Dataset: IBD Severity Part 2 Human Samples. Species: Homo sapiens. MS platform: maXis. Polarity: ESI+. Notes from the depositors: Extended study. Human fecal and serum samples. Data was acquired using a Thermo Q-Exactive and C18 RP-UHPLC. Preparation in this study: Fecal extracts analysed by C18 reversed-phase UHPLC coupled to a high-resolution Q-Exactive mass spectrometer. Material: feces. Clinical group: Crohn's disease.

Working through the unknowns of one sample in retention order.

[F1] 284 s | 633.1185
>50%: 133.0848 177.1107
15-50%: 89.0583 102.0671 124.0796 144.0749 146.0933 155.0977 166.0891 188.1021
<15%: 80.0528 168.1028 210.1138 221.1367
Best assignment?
Small ions: 144.0749 C5H10N3O2+, 89.0583 C4H9O2+. No formula scored well. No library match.

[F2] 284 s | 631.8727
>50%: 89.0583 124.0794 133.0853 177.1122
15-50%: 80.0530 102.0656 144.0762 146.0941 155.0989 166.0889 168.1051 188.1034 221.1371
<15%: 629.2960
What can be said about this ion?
Small ions: 133.0853 C6H13O3+, 89.0583 C4H9O2+. No formula scored well. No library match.

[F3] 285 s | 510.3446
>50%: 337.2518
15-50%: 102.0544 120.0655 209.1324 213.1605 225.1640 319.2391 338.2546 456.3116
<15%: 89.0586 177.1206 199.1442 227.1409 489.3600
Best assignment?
Small ions: 102.0544 C4H8NO2+, 89.0586 C4H9O2+. No formula scored well. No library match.

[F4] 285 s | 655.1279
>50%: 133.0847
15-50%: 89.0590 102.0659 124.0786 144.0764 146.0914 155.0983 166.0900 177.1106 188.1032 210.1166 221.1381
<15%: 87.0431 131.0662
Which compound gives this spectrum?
Small ions: 89.0590 C4H9O2+, 87.0431 C4H7O2+. No formula scored well. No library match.

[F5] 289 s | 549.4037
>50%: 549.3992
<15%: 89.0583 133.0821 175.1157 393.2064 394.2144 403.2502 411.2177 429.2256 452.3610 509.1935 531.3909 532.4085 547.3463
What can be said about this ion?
Ion formula probably C30H53N4O5+. This scan alone may not settle the call.

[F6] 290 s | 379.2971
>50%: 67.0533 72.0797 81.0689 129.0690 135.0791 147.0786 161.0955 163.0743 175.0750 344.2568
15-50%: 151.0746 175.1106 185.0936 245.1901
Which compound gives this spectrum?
Ion formula probably C22H39N2O3+. This scan alone may not settle the call. Estimated probability 0.72.
Peak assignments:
  67.0533 C5H7+
  72.0797 C4H10N+
  81.0689 C6H9+
  129.0690 C10H9+
  135.0791 C9H11O+
  147.0786 C10H11O+
  151.0746 C9H11O2+
  161.0955 C11H13O+
  163.0743 C10H11O2+
  175.0750 C11H11O2+
  175.1106 C12H15O+
  185.0936 C13H13O+
  344.2568 C22H34NO2+ (H2O + NH3 lost)

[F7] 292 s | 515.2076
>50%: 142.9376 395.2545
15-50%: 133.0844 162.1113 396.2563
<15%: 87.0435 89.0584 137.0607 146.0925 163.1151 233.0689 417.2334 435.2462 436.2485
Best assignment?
Losses from the precursor: SO3 to 435.2462. Small ions: 89.0584 C4H9O2+. No formula scored well. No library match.

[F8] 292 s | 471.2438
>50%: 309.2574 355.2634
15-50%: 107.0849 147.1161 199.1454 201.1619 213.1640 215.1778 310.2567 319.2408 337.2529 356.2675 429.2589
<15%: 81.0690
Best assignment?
Likely formula C24H38O7S ([M+H]+, ion C24H39O7S+). Class: Steroids and steroid derivatives. Estimated probability 0.83.
Peak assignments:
  81.0690 C6H9+
  107.0849 C8H11+
  147.1161 C11H15+
  199.1454 C15H19+
  201.1619 C15H21+
  213.1640 C13H25S+
  215.1778 C16H23+
  309.2574 C20H37S+
  319.2408 C21H35S+
  337.2529 C21H37OS+
  355.2634 C21H39O2S+
Candidates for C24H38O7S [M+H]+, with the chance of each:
  13% CC(CCC(=O)O)C1CCC2C3CCC4CC(OS(=O)(=O)O)CCC4(C)C3CC(=O)C12C (in silico)
  87% other

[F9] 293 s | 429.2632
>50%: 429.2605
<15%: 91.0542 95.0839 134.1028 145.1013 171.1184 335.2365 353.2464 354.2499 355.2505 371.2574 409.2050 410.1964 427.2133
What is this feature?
Ion formula probably C24H38NaO5+.

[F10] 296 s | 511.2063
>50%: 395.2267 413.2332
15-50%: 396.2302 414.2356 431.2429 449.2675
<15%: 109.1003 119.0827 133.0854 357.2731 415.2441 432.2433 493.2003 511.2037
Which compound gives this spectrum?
Losses from the precursor: SO3 to 431.2429. Small ions: 133.0854 C6H13O3+, 109.1003 C8H13+. No formula scored well. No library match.

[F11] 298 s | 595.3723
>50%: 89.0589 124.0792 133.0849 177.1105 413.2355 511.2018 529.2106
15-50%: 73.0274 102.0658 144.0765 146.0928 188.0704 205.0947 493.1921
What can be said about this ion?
Small ions: 89.0589 C4H9O2+, 73.0274 C3H5O2+. No formula scored well. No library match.

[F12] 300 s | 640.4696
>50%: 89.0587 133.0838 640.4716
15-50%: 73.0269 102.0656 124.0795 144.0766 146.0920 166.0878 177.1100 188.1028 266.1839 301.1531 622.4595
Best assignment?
Small ions: 89.0587 C4H9O2+, 73.0269 C3H5O2+. No formula scored well. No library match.

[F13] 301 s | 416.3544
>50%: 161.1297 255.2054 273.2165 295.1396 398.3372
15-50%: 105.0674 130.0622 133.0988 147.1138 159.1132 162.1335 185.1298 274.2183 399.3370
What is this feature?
Ion formula probably C27H46NO2+. This scan alone may not settle the call. Much of the strong signal is not assigned to this ion.

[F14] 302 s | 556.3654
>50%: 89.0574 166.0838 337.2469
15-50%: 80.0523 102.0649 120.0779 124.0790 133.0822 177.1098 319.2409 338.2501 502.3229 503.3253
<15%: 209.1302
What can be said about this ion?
The ion is C33H50NO6+. This scan alone may not settle the call.

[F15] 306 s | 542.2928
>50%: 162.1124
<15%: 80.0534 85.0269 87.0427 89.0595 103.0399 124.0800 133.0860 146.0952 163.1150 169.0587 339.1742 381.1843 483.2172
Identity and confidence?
Small ions: 89.0595 C4H9O2+, 87.0427 C4H7O2+. No formula scored well. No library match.

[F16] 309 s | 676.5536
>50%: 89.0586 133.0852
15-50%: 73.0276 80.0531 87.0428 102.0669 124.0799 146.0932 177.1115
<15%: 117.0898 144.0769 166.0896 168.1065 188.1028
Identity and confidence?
Small ions: 133.0852 C6H13O3+, 89.0586 C4H9O2+, 87.0428 C4H7O2+, 73.0276 C3H5O2+. No formula scored well. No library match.

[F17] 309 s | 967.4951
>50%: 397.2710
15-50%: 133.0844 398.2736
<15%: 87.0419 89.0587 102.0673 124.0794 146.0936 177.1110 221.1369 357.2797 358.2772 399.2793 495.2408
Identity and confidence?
The ion is C48H80NaO14S2+. This scan alone may not settle the call. Estimated probability 0.92.
Peak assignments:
  357.2797 C21H41O2S+
Candidates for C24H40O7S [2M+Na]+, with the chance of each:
  14% CC(CCC(=O)O)C1CCC2C3CCC4CC(OS(=O)(=O)O)CCC4(C)C3CC(O)C12C
  3% Ursodeoxycholic acid 3-sulfate, CC(CCC(=O)O)C1CCC2C3C(O)CC4CC(OS(=O)(=O)O)CCC4(C)C3CCC12C
  83% other

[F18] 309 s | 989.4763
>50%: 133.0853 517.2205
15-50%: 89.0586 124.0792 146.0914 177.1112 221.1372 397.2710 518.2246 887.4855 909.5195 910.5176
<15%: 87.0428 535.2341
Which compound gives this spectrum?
Small ions: 133.0853 C6H13O3+, 89.0586 C4H9O2+, 87.0428 C4H7O2+. No formula scored well. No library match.

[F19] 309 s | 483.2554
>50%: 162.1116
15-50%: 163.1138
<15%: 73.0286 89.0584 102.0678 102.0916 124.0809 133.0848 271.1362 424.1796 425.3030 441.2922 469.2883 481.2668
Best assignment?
Small ions: 162.1116 C7H16NO3+, 102.0916 C5H12NO+, 89.0584 C4H9O2+, 73.0286 C3H5O2+. No formula scored well. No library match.

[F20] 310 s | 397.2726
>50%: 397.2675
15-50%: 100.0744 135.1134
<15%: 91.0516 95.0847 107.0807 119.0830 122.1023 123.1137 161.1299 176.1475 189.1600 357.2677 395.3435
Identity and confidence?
Ion formula probably C24H38NaO3+.

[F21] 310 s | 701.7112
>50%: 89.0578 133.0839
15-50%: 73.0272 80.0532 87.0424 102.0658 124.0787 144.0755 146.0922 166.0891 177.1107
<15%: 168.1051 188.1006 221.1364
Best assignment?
Small ions: 89.0578 C4H9O2+, 87.0424 C4H7O2+, 73.0272 C3H5O2+. No formula scored well. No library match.

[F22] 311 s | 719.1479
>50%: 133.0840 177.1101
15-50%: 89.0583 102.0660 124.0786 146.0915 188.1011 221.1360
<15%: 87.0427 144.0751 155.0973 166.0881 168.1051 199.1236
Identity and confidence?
Small ions: 144.0751 C5H10N3O2+, 89.0583 C4H9O2+, 87.0427 C4H7O2+. No formula scored well. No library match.

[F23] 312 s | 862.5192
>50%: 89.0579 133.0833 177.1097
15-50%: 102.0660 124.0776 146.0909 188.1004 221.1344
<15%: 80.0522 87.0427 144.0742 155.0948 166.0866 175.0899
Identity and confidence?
Small ions: 89.0579 C4H9O2+, 87.0427 C4H7O2+. No formula scored well. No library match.

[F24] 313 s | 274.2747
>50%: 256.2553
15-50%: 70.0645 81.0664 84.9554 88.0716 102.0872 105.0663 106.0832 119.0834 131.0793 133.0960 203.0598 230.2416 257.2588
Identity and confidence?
Small ions: 70.0645 C4H8N+. No formula scored well. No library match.

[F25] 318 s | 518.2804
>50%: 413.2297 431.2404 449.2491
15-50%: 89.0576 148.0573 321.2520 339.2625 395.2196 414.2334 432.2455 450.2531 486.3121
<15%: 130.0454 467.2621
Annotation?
Ion formula probably C28H40NO8+. This spectrum alone may not be enough to confirm it. Estimated probability 0.62.
Peak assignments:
  395.2196 C25H31O4+
  413.2297 C25H33O5+
  431.2404 C25H35O6+ (C3H5NO2 lost)
  449.2491 C25H37O7+ (C3H3NO lost)
Candidates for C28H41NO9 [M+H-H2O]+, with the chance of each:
  20% Thailanstatin A, CC(=O)OC(C)C=CC(=O)NC1CC(C)C(CC=C(C)C=CC2OC(CC(=O)O)CC3(CO3)C2O)OC1C
  3% CC(=O)OC(C)C=CC(=O)NC1CC(C)C(CC=C(C)C=CC2CC3(CO3)CC(O)(CC(=O)O)O2)OC1C
  77% other

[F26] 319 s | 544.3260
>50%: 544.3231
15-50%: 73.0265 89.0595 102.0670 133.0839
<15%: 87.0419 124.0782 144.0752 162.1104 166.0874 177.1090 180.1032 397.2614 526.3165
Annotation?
Ion formula probably C31H46NO7+. This scan alone may not settle the call.

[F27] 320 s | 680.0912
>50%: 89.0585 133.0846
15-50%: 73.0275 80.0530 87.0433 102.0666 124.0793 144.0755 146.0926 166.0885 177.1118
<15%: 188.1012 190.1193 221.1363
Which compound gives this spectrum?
Small ions: 89.0585 C4H9O2+, 87.0433 C4H7O2+, 73.0275 C3H5O2+. No formula scored well. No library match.

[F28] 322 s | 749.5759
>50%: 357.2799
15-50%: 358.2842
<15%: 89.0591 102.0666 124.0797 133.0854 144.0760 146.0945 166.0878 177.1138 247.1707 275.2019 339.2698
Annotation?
Ion formula probably C48H77O6+. This scan alone may not settle the call.

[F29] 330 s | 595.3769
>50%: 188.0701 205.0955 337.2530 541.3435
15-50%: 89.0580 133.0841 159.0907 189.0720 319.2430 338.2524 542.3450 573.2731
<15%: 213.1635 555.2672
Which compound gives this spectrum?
[M+H]+ of C35H50N2O6; best candidate, uncertain: Trp-CA, CC(CCC(=O)NC(Cc1c[nH]c2ccccc12)C(=O)O)C1CCC2C3C(O)CC4CC(O)CCC4(C)C3CC(O)C12C. Estimated probability 0.67.
Peak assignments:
  159.0907 C10H11N2+
  188.0701 C11H10NO2+
  205.0955 C11H13N2O2+
  319.2430 C17H35O5+
  338.2524 C16H36NO6+
Candidates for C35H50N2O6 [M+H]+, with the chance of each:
  67% Trp-CA, CC(CCC(=O)NC(Cc1c[nH]c2ccccc12)C(=O)O)C1CCC2C3C(O)CC4CC(O)CCC4(C)C3CC(O)C12C
  33% other
